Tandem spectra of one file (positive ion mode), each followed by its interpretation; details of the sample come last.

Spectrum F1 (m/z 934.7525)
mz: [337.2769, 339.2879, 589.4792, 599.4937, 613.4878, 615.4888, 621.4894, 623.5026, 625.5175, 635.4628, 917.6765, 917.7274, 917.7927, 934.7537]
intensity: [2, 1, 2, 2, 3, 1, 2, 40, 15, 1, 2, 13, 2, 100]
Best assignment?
Precursor loses NH3 to 917.7274. C59H100NO7+; most likely C59H96O7 as [M+NH4]+. No structure assigned. Class: Glycerolipids. (p = 0.87). Elutes at 578 s.

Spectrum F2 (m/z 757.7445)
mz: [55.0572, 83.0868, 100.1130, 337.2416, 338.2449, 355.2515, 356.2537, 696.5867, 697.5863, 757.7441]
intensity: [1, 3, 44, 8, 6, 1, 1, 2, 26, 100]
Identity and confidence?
Low-mass fragments fit 100.1130 C6H14N+, 83.0868 C6H11+. Elutes at 557 s.

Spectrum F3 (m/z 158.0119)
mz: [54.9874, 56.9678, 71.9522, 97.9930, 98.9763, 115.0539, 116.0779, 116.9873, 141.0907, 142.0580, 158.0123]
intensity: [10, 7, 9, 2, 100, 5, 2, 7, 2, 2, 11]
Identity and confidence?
Likely inorganic or metal-containing ion. (p = 0.80). Elutes at 515 s.

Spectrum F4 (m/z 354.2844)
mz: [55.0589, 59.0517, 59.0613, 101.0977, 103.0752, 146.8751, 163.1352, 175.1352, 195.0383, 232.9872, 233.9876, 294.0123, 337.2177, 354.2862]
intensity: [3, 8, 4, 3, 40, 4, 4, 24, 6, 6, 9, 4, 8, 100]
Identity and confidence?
Low-mass fragments fit 59.0613 C2H7N2+. Elutes at 520 s.

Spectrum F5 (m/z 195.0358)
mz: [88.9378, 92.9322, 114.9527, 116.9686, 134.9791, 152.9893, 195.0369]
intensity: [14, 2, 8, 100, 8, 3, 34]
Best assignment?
Likely inorganic or metal-containing ion. (p = 0.80). Elutes at 543 s.

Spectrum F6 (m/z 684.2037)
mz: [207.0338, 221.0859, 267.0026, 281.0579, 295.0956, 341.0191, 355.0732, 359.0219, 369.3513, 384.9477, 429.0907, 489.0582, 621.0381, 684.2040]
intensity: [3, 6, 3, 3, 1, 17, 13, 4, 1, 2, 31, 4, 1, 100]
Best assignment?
Likely siloxane background ion. (p = 0.95). Elutes at 493 s.

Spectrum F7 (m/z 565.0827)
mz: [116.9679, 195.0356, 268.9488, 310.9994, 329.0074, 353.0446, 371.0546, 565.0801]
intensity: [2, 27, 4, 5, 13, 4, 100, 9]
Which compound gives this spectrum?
Formula candidates: C16H27N2O16P2+ (score 0.21, explains 95%). Elutes at 512 s.

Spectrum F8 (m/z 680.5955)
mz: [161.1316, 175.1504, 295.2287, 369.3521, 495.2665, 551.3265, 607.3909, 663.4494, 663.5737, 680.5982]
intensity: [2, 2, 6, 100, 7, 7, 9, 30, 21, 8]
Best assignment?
Precursor loses NH3 to 663.5737. [M+NH4]+ of C45H74O3; a weak lead is CCCc1oc(CCCCCCCCC(=O)OC2CCC3(C)C(=CCC4C3CCC3(C)C(C(C)CCCC(C)C)CCC43)C2)c(C)c1C or something close to it. Class: Steroids and steroid derivatives. (p = 0.52). Elutes at 604 s.

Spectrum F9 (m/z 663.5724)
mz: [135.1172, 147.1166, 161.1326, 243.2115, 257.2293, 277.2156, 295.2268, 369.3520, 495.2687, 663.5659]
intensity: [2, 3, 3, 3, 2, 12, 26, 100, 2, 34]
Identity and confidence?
C45H75O3+; most likely C45H74O3 as [M+H]+. No structure assigned. Class: Steroids and steroid derivatives. (p = 1.00). Elutes at 571 s.
Ranked candidates for C45H74O3 [M+H]+: 14% CCCCCc1oc(CCCCCCC(=O)OC2CCC3(C)C(=CCC4C3CCC3(C)C(C(C)CCCC(C)C)CCC43)C2)c(C)c1C | 86% none of these

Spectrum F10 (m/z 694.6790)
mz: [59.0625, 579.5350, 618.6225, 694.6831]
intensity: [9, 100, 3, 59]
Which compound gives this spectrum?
Likely inorganic or metal-containing ion. (p = 0.80). Elutes at 524 s.

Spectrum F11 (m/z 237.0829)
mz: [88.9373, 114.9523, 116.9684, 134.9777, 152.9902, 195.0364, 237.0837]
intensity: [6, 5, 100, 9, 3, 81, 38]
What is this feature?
Reads as calcium adduct ion (CaC8H21O3S+). (p = 0.93). Elutes at 528 s.

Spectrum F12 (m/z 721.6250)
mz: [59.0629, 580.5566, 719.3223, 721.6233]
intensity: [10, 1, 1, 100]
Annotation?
Best ion formula, uncertain: C47H81N2O3+. Another ion of the same compound would help confirm this. Elutes at 571 s.

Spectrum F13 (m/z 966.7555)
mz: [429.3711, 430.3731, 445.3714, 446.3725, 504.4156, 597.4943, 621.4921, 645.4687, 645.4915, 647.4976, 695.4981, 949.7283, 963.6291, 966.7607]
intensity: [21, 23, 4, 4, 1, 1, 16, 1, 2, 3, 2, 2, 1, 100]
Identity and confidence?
Best ion formula, uncertain: C63H100NO6+. (p = 0.81). Elutes at 588 s.

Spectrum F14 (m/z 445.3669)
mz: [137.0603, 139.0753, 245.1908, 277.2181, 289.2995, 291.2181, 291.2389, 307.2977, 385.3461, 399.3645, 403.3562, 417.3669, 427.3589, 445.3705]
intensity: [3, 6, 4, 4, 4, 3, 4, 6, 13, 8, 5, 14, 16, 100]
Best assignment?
Precursor loses H2O to 427.3589, C2H2O to 403.3562, CH2O2 to 399.3645, C2H4O2 to 385.3461. Ion formula C29H49O3+; adduct and structure open. Elutes at 550 s.

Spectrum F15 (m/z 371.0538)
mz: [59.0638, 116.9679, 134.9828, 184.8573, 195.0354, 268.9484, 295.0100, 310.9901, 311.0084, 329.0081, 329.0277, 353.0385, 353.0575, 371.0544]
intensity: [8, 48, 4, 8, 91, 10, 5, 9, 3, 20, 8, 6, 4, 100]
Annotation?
Likely metal adduct ion. (p = 0.78). Elutes at 509 s.

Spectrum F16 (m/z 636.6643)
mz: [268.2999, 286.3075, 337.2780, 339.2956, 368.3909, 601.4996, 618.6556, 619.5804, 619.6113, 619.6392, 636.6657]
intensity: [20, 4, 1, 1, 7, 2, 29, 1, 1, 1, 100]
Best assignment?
Precursor loses H2O to 618.6556. [M+H]+ of C42H85NO2; a weak lead is N-[(2S,3R)-3-hydroxyoctadecan-2-yl]tetracosanamide, CCCCCCCCCCCCCCCCCCCCCCCC(=O)NC(C)C(O)CCCCCCCCCCCCCCC or something close to it. (p = 0.53). Elutes at 564 s.
Ranked candidates for C42H85NO2 [M+H]+: 53% N-[(2S,3R)-3-hydroxyoctadecan-2-yl]tetracosanamide, CCCCCCCCCCCCCCCCCCCCCCCC(=O)NC(C)C(O)CCCCCCCCCCCCCCC | 5% N-(1-hydroxyoctadecan-2-yl)tetracosanamide, CCCCCCCCCCCCCCCCCCCCCCCC(=O)NC(CO)CCCCCCCCCCCCCCCC | 42% none of these

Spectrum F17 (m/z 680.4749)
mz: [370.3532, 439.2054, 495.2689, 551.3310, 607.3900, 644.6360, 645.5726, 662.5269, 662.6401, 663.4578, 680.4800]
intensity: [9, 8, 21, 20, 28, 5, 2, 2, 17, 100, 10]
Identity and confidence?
[M+NH4]+ of C42H63O4P; probably Tris(2,4-di-tert-butylphenyl)phosphate, CC(C)(C)c1ccc(OP(=O)(Oc2ccc(C(C)(C)C)cc2C(C)(C)C)Oc2ccc(C(C)(C)C)cc2C(C)(C)C)c(C(C)(C)C)c1 or a near isomer. Class: Organic phosphoric acids and derivatives. (p = 0.76). Elutes at 533 s.
Ranked candidates for C42H63O4P [M+NH4]+: 36% Tris(2,4-di-tert-butylphenyl)phosphate, CC(C)(C)c1ccc(OP(=O)(Oc2ccc(C(C)(C)C)cc2C(C)(C)C)Oc2ccc(C(C)(C)C)cc2C(C)(C)C)c(C(C)(C)C)c1 | 4% tris(3,5-ditert-butylphenyl) phosphate, CC(C)(C)c1cc(OP(=O)(Oc2cc(C(C)(C)C)cc(C(C)(C)C)c2)Oc2cc(C(C)(C)C)cc(C(C)(C)C)c2)cc(C(C)(C)C)c1 | 60% none of these

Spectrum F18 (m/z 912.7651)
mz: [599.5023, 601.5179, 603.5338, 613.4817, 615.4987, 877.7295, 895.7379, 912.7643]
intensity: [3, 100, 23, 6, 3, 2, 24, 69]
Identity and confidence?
Precursor loses NH3 to 895.7379. Best ion formula, uncertain: C57H102NO7+. Elutes at 592 s.

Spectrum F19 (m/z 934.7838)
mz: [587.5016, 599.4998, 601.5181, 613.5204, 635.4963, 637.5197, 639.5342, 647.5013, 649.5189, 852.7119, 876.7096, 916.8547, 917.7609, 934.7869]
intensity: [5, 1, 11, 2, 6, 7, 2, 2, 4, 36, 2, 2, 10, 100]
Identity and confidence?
Precursor loses NH3 to 917.7609. Ion formula C60H104NO6+; adduct and structure open. Class: Glycerolipids. This scan alone may not settle the call. (p = 0.96). Elutes at 610 s.

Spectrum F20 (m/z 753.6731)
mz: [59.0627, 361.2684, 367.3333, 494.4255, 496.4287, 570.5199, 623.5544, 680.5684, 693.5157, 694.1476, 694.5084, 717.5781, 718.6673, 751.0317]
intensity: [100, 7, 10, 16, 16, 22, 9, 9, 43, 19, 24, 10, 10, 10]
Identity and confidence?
Ion formula C45H89N2O6+; adduct and structure open. Another ion of the same compound would help confirm this. Elutes at 574 s.

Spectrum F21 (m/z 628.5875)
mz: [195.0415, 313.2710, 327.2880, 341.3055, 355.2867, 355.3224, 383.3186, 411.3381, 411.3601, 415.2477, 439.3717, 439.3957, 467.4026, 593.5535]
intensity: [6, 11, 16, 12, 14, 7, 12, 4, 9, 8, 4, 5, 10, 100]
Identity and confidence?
Precursor loses H2O + NH3 to 593.5535. Formula candidates: C38H78NO5+ (score 0.35, explains 40%). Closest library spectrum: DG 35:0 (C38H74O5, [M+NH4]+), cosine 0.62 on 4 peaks; too weak to name it. Elutes at 521 s.

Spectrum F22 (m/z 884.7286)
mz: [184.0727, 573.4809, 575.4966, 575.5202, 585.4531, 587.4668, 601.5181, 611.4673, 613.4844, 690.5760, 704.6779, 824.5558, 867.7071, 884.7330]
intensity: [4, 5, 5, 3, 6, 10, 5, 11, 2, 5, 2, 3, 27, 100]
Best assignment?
Precursor loses NH3 to 867.7071. C55H98NO7+; most likely C55H94O7 as [M+NH4]+. No structure assigned. Class: Glycerolipids. (p = 0.91). Elutes at 547 s.

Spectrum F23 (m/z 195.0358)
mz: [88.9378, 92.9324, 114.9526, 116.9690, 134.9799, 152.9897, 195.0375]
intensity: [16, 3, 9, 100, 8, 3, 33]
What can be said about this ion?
Likely inorganic or metal-containing ion. (p = 0.80). Elutes at 512 s.

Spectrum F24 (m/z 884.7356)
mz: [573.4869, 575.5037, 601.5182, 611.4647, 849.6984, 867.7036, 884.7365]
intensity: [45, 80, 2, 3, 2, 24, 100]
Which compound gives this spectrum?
Best ion formula, uncertain: C55H98NO7+. Elutes at 577 s.

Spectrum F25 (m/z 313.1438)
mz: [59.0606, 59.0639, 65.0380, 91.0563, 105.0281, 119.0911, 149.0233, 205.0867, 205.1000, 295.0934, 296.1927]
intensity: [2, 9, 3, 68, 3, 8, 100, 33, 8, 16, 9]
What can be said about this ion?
[M+H]+ of C19H20O4; a weak lead is Benzyl butyl phthalate, CCCCOC(=O)c1ccccc1C(=O)OCc1ccccc1 or something close to it. This scan alone may not settle the call. (p = 0.54). Elutes at 515 s.
Ranked candidates for C19H20O4 [M+H]+: 54% Benzyl butyl phthalate, CCCCOC(=O)c1ccccc1C(=O)OCc1ccccc1 | 46% none of these

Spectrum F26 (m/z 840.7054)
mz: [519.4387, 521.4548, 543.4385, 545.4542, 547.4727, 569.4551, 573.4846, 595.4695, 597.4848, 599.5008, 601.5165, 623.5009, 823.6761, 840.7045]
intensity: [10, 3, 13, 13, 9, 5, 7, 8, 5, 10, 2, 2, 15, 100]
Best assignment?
Best ion formula, uncertain: C53H94NO6+. (p = 0.73). Elutes at 579 s.

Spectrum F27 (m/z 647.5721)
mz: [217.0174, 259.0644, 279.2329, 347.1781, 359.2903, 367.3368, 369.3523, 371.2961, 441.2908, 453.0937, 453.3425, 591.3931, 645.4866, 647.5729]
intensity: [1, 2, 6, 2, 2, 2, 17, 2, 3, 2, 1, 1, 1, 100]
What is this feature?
Tentatively the lipid CE 18:3 (C45H74O2, [M+H]+). (p = 0.50). Elutes at 563 s.

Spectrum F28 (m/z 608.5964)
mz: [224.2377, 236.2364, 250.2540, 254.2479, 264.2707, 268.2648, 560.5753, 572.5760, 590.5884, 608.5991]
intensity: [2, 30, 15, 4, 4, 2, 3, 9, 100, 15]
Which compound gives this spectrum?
Precursor loses H2O to 590.5884. Tentatively the lipid Cer 39:1;O2 (C39H77NO3, [M+H]+). (p = 0.62). Elutes at 499 s.

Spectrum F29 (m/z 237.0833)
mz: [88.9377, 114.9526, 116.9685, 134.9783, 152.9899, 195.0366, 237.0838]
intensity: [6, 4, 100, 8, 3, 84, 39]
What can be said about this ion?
Reads as calcium adduct ion (CaC8H21O3S+). (p = 0.93). Elutes at 494 s.

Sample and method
Sample origin: Homo sapiens
Method: QTOF positive mode
Material: blood plasma
Clinical group: treatment-resistant depression
Treatment: electroconvulsive therapy
Time: baseline before first ECT
Data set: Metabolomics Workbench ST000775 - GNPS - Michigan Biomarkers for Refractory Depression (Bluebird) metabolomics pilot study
Tags: Metabolomics Workbench, ST000775, MS analysis
Repository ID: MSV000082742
